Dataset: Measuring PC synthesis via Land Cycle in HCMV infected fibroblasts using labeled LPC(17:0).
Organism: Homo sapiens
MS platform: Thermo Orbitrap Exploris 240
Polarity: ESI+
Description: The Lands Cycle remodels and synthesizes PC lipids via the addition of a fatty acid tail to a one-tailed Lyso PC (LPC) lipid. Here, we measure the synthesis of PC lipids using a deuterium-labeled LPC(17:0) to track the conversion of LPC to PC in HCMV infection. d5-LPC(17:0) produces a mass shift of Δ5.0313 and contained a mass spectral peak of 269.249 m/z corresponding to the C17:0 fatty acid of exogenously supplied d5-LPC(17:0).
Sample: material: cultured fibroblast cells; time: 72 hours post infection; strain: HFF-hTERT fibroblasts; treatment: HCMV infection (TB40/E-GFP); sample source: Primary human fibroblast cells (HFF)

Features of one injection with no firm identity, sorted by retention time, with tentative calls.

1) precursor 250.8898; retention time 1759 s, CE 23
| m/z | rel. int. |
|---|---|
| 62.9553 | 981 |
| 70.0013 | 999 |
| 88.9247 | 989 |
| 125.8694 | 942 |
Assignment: Reads as inorganic or metal-containing ion. Estimated probability 0.65. The spectrum may be mixed.

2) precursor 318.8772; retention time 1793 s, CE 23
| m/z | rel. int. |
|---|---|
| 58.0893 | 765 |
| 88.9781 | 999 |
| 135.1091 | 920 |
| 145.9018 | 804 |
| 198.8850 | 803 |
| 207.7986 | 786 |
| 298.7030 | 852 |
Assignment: Reads as inorganic or metal-containing ion. Estimated probability 0.65.

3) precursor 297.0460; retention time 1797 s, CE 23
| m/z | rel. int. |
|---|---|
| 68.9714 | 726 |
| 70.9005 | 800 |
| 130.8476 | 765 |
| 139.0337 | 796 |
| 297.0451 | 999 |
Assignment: Reads as inorganic or metal-containing ion. Estimated probability 0.65.
